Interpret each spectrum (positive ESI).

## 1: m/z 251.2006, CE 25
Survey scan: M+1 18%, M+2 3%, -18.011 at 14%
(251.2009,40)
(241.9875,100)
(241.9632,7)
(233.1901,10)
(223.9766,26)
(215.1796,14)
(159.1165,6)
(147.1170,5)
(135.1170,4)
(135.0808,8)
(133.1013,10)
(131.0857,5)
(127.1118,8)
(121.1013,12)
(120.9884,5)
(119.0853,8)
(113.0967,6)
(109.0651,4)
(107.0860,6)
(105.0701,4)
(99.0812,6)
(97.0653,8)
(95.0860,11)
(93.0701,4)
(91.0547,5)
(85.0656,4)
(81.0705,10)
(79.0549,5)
The ion is C16H27O2+. Observed at 15.2 min.

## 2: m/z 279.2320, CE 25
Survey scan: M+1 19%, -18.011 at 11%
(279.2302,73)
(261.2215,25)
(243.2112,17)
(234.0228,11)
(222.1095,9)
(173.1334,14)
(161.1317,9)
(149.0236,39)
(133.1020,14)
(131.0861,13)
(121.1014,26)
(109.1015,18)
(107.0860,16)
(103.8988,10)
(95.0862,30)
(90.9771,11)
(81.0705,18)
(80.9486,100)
Neutral losses: H2O to 261.2215, 2 H2O to 243.2112. Small ions: 133.1020 C10H13+, 121.1014 C9H13+, 109.1015 C8H13+, 107.0860 C8H11+, 95.0862 C7H11+, 81.0705 C6H9+. Observed at 15.3 min.

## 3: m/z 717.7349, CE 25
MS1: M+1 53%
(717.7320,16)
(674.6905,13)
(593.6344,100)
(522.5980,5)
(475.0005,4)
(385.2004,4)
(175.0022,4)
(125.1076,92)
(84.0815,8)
Small ions: 125.1076 C7H13N2+, 84.0815 C5H10N+. Observed at 15.3 min.

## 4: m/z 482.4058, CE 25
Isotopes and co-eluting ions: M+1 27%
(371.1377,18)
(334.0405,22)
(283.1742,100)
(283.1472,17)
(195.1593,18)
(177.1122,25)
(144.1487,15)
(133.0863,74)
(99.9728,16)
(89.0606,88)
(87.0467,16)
The ion is C25H56NO7+. This scan alone may not settle the call. Observed at 15.3 min.

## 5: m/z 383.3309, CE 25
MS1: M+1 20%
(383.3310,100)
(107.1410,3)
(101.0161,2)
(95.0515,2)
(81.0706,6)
Tentative composition C27H43O+. This scan alone may not settle the call. Observed at 15.2 min.

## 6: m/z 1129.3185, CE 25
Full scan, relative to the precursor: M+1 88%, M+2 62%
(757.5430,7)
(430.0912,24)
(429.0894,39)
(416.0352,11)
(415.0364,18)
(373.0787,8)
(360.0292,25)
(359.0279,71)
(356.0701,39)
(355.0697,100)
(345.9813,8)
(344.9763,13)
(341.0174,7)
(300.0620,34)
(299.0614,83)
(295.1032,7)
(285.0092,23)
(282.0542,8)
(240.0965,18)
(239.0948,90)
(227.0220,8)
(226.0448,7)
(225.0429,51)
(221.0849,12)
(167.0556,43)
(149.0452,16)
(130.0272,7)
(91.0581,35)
Reads as siloxane background ion. Estimated probability 0.95. Observed at 15.4 min.

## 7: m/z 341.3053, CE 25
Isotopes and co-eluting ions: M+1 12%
(341.3055,100) [C21H41O3+ precursor]
(186.0437,48)
(95.0860,65) [C7H11+]
The ion is C21H41O3+. This scan alone may not settle the call. Estimated probability 0.97. Observed at 15.3 min.
Candidates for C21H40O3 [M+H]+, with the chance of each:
- Glycidyl stearate, CCCCCCCCCCCCCCCCCC(=O)OCC1CO1 0.11
- not listed 0.89

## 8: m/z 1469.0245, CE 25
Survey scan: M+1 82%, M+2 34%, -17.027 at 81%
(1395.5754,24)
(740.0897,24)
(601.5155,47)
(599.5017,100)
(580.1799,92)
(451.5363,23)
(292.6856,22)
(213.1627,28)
Tentative composition C81H148NO17P2+. Another ion of the same compound would help confirm this. Some main peaks are unassigned, so the spectrum may be mixed. Observed at 15.3 min.

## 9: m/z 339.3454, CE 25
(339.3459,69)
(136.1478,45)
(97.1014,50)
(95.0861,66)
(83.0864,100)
The ion is C22H44NO+. Class: Fatty Acyls. The selected precursor is its M+1 isotope peak. Estimated probability 0.97. Observed at 15.3 min.

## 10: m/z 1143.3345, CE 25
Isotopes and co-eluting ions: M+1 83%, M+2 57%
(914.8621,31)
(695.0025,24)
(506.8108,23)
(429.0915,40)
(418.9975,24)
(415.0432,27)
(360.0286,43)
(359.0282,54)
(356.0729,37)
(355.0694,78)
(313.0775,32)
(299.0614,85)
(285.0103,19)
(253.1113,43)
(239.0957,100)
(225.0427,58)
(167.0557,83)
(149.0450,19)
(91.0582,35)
Reads as siloxane background ion. Estimated probability 0.95. Observed at 15.4 min.

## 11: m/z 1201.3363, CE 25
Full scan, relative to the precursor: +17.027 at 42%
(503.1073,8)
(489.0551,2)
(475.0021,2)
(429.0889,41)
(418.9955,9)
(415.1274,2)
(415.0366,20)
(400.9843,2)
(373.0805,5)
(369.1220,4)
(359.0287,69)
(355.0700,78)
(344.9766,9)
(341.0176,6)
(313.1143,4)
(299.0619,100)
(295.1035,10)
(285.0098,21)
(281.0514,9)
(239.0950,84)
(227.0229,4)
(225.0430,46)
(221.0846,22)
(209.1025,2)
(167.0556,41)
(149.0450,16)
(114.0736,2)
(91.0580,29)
Reads as siloxane background ion. Estimated probability 0.95. Observed at 15.5 min.

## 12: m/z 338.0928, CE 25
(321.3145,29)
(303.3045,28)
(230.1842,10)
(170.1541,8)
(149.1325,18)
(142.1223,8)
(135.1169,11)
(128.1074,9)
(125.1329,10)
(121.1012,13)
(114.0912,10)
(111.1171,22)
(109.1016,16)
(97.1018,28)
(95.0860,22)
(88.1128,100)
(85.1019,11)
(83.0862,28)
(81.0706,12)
Small ions: 135.1169 C10H15+, 128.1074 C7H14NO+, 125.1329 C9H17+, 121.1012 C9H13+, 111.1171 C8H15+, 109.1016 C8H13+, 97.1018 C7H13+, 95.0860 C7H11+, 88.1128 C5H14N+, 85.1019 C6H13+, 83.0862 C6H11+, 81.0706 C6H9+. The spectrum may be mixed. Observed at 15.3 min.

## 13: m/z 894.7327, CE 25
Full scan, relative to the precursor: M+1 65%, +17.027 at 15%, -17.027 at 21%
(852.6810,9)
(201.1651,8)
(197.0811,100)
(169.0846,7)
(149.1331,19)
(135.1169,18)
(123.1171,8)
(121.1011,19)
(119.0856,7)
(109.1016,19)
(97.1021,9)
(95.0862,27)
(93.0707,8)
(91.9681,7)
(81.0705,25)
Small ions: 149.1331 C11H17+, 123.1171 C9H15+, 119.0856 C9H11+, 109.1016 C8H13+, 97.1021 C7H13+, 95.0862 C7H11+, 93.0707 C7H9+, 81.0705 C6H9+. Observed at 15.4 min.

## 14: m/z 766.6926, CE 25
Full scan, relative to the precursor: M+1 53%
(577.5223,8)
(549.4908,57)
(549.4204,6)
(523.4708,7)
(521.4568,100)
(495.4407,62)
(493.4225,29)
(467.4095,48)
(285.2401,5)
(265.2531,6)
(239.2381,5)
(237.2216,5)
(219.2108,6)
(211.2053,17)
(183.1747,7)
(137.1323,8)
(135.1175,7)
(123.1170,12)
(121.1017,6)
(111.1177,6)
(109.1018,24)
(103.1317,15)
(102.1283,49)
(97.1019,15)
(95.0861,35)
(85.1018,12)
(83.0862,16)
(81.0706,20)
The ion is C47H92NO6+. Observed at 15.4 min.

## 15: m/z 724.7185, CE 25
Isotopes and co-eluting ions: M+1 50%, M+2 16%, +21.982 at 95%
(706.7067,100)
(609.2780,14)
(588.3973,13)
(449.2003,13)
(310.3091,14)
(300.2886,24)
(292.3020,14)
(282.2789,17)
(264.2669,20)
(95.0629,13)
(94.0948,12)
The ion is C46H94NO4+. This scan alone may not settle the call. Observed at 15.2 min.

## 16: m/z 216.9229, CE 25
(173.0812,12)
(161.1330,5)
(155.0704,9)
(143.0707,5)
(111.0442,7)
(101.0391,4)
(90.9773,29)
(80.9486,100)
Likely salt cluster ion: C2H2O4ClNa4+. Estimated probability 0.97. Observed at 15.4 min.

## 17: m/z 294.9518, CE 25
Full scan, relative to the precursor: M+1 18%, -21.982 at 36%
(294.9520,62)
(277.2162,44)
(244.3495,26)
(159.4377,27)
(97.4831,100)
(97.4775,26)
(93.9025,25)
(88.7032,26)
Reads as inorganic or metal-containing ion. This scan alone may not settle the call. Estimated probability 0.78. Observed at 15.2 min.

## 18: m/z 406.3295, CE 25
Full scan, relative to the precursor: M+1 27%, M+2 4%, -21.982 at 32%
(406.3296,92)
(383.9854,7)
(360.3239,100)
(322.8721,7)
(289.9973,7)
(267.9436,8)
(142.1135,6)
Tentative composition C23H45NNaO3+. Observed at 15.4 min.

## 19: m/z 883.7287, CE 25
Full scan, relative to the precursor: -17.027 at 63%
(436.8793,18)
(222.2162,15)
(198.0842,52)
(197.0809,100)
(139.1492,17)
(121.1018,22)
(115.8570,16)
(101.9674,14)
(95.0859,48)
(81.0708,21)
Small ions: 139.1492 C10H19+, 121.1018 C9H13+, 95.0859 C7H11+. Observed at 15.4 min.

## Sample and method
Acquired on: Thermo Q Exactive Orbitrap
Sample: method: positive ion mode; run type: pooled QC; chromatography: Reversed phase; ACQUITY UPLC CSH C18 (150 x 2.1mm,1.7um); sample source: Renal cancer cells (RCC4) Factor Value[Ion; material: Renal cancer cells (RCC4)
Title: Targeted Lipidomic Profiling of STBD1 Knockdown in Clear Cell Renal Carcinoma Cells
